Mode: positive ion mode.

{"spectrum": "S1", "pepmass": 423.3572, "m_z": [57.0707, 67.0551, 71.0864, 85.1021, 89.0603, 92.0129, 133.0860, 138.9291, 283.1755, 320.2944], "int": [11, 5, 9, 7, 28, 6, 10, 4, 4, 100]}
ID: Composition C25H47N2O3+; not identified further. RT = 1978 s

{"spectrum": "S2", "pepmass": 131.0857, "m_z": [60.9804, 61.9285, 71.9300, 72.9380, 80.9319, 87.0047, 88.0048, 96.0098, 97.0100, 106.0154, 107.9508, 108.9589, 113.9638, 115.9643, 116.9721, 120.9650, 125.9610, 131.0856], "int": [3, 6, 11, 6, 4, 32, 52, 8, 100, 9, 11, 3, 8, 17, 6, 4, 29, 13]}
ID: Ion formula probably C10H11+. Possibly formed in the source. Much of the strong signal is not assigned to this ion. RT = 1992 s

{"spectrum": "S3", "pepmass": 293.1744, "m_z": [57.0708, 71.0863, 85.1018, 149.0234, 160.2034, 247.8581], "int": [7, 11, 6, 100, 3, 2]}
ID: [M+H]+ of C17H24O4; a weak lead is 2-nonoxycarbonylbenzoic acid, CCCCCCCCCOC(=O)c1ccccc1C(=O)O or something close to it. Likely class: Benzene and substituted derivatives. RT = 2006 s.
Fragment ions: 57.0708 C4H9+; 71.0863 C5H11+; 85.1018 C6H13+; 149.0234 C8H5O3+ (C9H20O lost)
Candidates for C17H24O4 [M+H]+, with the chance of each: monoisononyl phthalate, CC(C)CCCCCCOC(=O)c1ccccc1C(=O)O, p=18%; 2-nonoxycarbonylbenzoic acid, CCCCCCCCCOC(=O)c1ccccc1C(=O)O, p=17%; not listed, p=65%

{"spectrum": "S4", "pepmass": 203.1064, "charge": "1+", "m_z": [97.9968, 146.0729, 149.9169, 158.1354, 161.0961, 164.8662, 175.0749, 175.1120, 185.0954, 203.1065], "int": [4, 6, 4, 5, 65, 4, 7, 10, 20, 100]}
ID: Ion formula probably C13H15O2+. This spectrum alone may not be enough to confirm it. RT = 2020 s.
Fragment ions: 161.0961 C11H13O+ (C2H2O lost); 175.1120 C12H15O+ (CO lost); 203.1065 C13H15O2+ precursor

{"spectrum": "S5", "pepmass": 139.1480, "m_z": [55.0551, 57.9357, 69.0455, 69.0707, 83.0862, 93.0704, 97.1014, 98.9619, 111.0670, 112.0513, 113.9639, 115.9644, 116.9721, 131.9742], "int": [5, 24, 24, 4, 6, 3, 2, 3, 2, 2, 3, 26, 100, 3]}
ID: Ion formula probably C10H19+. This spectrum alone may not be enough to confirm it. Much of the strong signal is not assigned to this ion. RT = 2037 s

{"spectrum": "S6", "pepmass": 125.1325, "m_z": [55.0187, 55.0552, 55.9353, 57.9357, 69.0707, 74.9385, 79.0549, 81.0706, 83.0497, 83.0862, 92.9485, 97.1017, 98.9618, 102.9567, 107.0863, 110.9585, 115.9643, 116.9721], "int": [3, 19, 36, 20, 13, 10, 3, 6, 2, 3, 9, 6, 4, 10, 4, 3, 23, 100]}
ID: Composition C9H17+; not identified further. Much of the strong signal is not assigned to this ion. RT = 2047 s

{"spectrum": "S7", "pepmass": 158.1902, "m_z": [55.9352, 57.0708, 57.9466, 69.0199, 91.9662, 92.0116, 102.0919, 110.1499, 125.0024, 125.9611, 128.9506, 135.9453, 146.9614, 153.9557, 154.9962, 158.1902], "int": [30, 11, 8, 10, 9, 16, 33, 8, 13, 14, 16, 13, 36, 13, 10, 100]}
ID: Ion formula probably C10H24N+. RT = 2066 s

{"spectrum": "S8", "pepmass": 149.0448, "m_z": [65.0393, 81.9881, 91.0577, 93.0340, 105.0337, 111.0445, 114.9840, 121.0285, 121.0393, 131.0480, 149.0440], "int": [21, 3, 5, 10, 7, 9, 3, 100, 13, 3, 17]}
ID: Fragments with one fitting formula: 111.0445 C6H7O2+. RT = 2086 s

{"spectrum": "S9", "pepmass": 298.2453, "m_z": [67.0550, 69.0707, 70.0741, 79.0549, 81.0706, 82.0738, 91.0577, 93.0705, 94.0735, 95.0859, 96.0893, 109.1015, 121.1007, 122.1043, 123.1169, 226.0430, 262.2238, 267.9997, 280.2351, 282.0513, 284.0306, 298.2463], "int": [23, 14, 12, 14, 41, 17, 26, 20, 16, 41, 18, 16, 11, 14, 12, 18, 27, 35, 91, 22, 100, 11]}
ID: Composition C18H33O3+; not identified further. What was isolated is the M+1 isotope of that ion. RT = 2088 s

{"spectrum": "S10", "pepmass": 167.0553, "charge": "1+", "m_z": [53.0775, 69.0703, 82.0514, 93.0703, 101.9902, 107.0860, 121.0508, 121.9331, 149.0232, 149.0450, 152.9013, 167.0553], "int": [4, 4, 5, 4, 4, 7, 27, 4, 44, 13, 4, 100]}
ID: Neutral losses: H2O to 149.0450, CH2O2 to 121.0508. Fragments with one fitting formula: 149.0450 C5H9O5+, 121.0508 C5H5N4+. RT = 2088 s

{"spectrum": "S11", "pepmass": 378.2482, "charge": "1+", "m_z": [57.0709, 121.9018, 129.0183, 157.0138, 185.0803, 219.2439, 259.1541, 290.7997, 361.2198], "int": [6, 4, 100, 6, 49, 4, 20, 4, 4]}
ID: [M+NH4]+ of C18H32O7; best candidate, uncertain: Tributyl citrate, CCCCOC(=O)CC(O)(CC(=O)OCCCC)C(=O)OCCCC. Another ion of the same compound would help confirm this. RT = 2104 s.
Fragment ions: 57.0709 C4H9+; 129.0183 C5H5O4+; 157.0138 C6H5O5+; 259.1541 C13H23O5+ (C5H13NO2 lost)

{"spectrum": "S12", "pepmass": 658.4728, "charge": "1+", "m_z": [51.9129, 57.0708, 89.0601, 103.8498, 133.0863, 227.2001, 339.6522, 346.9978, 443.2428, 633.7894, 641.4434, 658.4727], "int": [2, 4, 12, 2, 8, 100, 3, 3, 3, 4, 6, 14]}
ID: Composition C32H68NO12+; not identified further. A better scan would help confirm this. RT = 2109 s

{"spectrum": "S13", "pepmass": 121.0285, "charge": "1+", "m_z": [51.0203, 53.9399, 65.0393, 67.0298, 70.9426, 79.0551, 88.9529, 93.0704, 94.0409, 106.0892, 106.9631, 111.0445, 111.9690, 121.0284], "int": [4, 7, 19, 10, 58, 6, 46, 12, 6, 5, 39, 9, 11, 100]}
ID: Ion formula probably C7H5O2+. This spectrum alone may not be enough to confirm it. RT = 2111 s

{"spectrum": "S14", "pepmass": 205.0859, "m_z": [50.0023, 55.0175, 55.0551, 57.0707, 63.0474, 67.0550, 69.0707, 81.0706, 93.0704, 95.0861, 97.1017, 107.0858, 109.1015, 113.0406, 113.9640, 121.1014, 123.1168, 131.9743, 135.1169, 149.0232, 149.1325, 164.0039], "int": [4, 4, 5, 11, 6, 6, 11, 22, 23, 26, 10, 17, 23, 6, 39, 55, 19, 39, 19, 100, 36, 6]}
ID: [M+H-H2O]+ of C12H14O4; best candidate, uncertain: Monobutyl phthalate, CCCCOC(=O)c1ccccc1C(=O)O. Likely class: Benzene and substituted derivatives. RT = 2130 s.
Fragment ions: 55.0175 C3H3O+ (C9H10O2 lost); 55.0551 C4H7+ (C8H6O3 lost); 57.0707 C4H9+ (C8H4O3 lost); 67.0550 C5H7+ (C7H6O3 lost); 69.0707 C5H9+ (C7H4O3 lost); 81.0706 C6H9+ (C6H4O3 lost); 93.0704 C7H9+ (C5H4O3 lost); 107.0858 C8H11+ (C4H2O3 lost); 121.1014 C9H13+ (C3O3 lost); 149.0232 C8H5O3+ (C4H8 lost)
Candidates for C12H14O4 [M+H-H2O]+, with the chance of each: Monobutyl phthalate, CCCCOC(=O)c1ccccc1C(=O)O, p=54%; not listed, p=46%

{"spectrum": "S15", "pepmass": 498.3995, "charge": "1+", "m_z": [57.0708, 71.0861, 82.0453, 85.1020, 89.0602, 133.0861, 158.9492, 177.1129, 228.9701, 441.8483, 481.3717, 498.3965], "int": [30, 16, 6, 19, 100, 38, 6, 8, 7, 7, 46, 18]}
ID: [M+NH4]+ of C25H52O8; a weak lead is CCCCCCCCCCCOCCOCCOCCOCCOCCOCCOCCO or something close to it. Likely class: Organooxygen compounds. RT = 2130 s.
Fragment ions: 57.0708 C4H9+; 71.0861 C5H11+; 85.1020 C6H13+; 89.0602 C4H9O2+; 133.0861 C6H13O3+; 177.1129 C8H17O4+; 498.3965 C25H56NO8+ precursor
Candidates for C25H52O8 [M+NH4]+, with the chance of each: CCCCCCCCCCCOCCOCCOCCOCCOCCOCCOCCO, p=68%; not listed, p=32%

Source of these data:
MS platform: Q Exactive
Study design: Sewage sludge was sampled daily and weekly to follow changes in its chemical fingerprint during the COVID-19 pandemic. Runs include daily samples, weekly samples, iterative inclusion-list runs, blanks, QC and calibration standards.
Material: sewage sludge
Method: iterative inclusion list acquisition
Project: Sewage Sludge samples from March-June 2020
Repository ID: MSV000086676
